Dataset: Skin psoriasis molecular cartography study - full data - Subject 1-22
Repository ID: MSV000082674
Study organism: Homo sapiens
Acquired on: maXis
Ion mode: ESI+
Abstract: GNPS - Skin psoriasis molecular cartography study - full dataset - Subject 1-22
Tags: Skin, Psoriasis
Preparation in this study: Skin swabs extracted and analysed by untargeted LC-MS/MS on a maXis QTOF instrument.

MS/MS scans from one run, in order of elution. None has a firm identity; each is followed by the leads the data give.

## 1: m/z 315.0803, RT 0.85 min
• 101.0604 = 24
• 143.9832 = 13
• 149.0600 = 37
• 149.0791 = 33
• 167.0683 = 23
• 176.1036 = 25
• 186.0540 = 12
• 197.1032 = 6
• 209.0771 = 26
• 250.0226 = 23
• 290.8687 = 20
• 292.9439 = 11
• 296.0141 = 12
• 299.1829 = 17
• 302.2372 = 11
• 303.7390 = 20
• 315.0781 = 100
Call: Tentative composition C10H16N2NaO8+. This ion alone may not settle the call.

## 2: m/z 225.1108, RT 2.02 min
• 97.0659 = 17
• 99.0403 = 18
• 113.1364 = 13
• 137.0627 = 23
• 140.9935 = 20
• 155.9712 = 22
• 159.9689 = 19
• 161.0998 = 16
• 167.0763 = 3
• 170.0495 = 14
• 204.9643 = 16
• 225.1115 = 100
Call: Tentative composition C10H18NaO4+. This scan alone may not settle the call.

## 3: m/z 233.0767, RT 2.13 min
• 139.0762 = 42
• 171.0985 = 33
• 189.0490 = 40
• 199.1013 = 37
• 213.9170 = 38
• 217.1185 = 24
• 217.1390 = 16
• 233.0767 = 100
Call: Tentative composition C11H14NaO4+. This ion alone may not settle the call.

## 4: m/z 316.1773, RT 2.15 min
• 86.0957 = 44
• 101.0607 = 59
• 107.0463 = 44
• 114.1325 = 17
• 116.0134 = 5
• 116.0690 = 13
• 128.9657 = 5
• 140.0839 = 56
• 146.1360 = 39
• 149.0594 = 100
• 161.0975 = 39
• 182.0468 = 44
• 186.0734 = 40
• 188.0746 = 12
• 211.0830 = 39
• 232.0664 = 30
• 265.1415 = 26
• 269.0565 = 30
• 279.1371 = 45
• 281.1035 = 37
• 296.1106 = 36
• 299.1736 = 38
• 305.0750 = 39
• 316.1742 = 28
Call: Small ions: 101.0607 C5H9O2+, 86.0957 C5H12N+. Commonly read as 86.0957 (leucine or isoleucine immonium), though other structures fit. Formula: undetermined. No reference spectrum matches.

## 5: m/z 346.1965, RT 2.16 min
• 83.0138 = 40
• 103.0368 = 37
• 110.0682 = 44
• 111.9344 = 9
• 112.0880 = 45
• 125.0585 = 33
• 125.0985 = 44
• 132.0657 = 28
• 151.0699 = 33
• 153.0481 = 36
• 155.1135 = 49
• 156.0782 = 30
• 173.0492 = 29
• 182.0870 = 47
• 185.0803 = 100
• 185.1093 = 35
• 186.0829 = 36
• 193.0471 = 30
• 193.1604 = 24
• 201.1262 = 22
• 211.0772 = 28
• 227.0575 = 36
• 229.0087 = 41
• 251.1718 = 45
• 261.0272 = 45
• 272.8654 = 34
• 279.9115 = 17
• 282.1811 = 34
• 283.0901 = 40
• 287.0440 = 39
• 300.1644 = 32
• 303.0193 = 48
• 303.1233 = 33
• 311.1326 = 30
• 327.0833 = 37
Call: Neutral losses: CH2O2 + H2O to 282.1811. Small ions: 132.0657 C5H10NO3+, 83.0138 C4H3O2+. Formula: undetermined. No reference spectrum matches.

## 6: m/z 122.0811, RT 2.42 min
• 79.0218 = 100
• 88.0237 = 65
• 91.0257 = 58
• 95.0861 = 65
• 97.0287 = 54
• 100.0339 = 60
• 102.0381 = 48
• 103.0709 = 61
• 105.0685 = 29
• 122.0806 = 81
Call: Tentative composition C4H12NO3+. Much of the strong signal is not assigned to this ion.

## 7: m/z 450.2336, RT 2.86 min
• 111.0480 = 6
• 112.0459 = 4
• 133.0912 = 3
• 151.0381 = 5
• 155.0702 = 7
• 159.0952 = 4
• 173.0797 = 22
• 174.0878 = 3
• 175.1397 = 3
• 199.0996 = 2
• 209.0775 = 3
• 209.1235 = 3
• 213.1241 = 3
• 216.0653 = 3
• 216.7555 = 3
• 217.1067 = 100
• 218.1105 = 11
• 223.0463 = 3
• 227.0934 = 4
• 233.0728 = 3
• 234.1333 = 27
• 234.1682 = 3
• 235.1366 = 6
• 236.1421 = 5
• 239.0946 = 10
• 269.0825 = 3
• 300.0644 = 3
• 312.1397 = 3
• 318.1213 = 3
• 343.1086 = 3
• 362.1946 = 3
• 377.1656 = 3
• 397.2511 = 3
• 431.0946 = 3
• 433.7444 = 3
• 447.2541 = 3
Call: Tentative composition C20H36NO10+.
Peak assignments: 151.0381: C8H7O3+; 155.0702: C8H11O3+; 173.0797: C8H13O4+; 217.1067: C10H17O5+; 234.1333: C10H20NO5+; 236.1421: C17H18N+

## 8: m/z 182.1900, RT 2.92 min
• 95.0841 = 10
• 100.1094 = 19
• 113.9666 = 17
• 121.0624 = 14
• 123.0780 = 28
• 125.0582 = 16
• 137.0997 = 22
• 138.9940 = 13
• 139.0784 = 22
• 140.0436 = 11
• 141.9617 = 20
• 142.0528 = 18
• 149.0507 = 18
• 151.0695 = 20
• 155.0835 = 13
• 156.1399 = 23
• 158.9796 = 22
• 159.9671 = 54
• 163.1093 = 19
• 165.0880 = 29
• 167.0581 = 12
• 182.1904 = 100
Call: Tentative composition C12H24N+. Much of the strong signal is not assigned to this ion.

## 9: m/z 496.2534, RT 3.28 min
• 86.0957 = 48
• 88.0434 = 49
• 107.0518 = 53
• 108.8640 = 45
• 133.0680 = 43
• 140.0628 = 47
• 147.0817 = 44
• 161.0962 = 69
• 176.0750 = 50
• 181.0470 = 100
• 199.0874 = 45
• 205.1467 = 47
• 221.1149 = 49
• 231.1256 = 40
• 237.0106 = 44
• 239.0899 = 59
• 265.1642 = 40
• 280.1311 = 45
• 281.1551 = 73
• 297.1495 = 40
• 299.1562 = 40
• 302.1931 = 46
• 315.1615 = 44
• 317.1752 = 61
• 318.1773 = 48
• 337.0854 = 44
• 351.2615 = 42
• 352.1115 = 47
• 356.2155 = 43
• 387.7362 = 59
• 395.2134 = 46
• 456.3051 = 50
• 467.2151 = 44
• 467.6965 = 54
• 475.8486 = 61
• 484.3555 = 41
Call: Tentative composition C25H38NO9+. This ion alone may not settle the call. Much of the strong signal is not assigned to this ion.

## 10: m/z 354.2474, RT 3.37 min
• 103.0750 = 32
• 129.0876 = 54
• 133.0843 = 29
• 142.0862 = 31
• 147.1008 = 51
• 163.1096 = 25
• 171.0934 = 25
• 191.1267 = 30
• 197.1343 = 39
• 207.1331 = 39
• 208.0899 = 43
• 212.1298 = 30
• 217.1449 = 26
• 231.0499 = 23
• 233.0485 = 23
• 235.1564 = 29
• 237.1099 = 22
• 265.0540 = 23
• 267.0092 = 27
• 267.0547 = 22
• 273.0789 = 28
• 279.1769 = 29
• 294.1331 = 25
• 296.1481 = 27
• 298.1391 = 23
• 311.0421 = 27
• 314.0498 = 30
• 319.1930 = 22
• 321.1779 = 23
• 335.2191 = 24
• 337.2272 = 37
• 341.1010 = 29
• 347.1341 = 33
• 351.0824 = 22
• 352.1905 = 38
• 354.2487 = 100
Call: Tentative composition C16H36NO7+. This scan alone may not settle the call. Much of the strong signal is not assigned to this ion.

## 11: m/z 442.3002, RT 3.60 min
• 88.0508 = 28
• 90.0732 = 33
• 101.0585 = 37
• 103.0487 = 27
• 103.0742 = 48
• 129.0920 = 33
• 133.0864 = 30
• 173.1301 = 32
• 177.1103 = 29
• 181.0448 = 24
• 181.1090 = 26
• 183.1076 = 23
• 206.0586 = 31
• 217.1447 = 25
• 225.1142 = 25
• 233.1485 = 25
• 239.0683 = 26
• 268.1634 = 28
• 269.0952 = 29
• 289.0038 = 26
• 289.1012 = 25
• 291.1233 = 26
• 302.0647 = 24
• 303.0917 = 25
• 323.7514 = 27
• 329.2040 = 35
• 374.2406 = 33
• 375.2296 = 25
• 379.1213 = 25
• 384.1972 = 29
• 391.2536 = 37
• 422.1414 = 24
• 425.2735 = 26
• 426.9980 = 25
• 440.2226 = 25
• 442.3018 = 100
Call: Tentative composition C20H44NO9+. This scan alone may not settle the call.

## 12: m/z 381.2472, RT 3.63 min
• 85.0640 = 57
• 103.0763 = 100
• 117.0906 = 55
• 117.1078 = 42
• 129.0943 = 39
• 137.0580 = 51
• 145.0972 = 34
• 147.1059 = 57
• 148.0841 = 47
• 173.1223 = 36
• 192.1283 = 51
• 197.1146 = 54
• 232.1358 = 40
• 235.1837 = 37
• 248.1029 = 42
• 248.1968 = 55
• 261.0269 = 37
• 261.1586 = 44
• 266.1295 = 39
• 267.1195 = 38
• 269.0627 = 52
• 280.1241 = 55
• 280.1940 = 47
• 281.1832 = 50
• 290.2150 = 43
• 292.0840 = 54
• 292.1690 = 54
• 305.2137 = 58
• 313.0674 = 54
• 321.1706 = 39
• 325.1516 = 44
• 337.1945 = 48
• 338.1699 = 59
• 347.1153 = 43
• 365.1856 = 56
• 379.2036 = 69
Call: Tentative composition C18H37O8+. This ion alone may not settle the call. Much of the strong signal is not assigned to this ion.

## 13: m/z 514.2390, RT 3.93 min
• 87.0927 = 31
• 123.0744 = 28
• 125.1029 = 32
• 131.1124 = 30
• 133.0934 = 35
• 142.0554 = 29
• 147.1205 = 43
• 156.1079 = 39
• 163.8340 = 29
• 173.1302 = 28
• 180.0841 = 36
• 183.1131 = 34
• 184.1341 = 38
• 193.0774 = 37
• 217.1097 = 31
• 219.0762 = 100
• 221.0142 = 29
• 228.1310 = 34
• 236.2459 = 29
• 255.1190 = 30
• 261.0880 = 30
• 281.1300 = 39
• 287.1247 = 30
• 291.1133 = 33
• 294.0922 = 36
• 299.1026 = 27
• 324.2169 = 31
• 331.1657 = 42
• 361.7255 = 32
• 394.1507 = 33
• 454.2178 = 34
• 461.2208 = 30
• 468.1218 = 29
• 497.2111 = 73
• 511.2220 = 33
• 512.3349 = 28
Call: Neutral losses: NH3 to 497.2111, C2H4O2 to 454.2178. Small ions: 87.0927 C4H11N2+. Formula: undetermined. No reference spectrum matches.

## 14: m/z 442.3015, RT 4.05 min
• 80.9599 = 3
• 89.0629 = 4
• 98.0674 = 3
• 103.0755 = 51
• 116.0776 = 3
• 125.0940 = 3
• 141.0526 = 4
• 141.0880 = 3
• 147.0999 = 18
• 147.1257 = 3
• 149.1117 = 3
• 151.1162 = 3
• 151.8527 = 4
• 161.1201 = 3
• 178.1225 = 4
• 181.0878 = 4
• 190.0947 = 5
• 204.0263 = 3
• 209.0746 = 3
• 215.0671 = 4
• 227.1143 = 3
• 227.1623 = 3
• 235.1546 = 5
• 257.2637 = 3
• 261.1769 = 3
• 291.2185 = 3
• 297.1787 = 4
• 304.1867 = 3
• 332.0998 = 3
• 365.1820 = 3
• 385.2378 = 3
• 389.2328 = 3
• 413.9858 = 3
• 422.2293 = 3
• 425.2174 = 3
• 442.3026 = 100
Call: C20H44NO9+; most likely C20H40O9 as [M+NH4]+. No structure assigned. This scan alone may not settle the call.
Peak assignments: 103.0755: C5H11O2+; 178.1225: C11H16NO+; 227.1623: C13H23O3+; 235.1546: C11H23O5+; 442.3026: precursor
Possible structures for C20H40O9 [M+NH4]+ (probability): CC(O)COC(C)COC(C)COC(C)COC(C)COC(C)COCC(=O)O (in silico): 0.13; CC(CO)OCC(C)OCC(C)OCC(C)OCC(C)OCC(C)OCC(=O)O (in silico): 0.04; none of these: 0.83

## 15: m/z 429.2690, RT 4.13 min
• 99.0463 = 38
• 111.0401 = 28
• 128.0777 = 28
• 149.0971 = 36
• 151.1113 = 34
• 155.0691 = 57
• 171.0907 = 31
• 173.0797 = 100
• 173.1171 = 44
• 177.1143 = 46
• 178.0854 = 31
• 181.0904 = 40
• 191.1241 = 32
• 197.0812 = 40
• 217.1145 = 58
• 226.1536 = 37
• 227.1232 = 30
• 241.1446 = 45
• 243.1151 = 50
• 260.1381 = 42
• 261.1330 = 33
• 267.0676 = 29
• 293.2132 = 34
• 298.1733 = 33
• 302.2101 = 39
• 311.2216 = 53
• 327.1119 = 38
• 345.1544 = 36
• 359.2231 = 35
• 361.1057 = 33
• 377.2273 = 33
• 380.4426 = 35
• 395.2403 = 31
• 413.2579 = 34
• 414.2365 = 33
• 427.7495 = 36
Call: Tentative composition C19H41O10+. This scan alone may not settle the call. Much of the strong signal is not assigned to this ion.
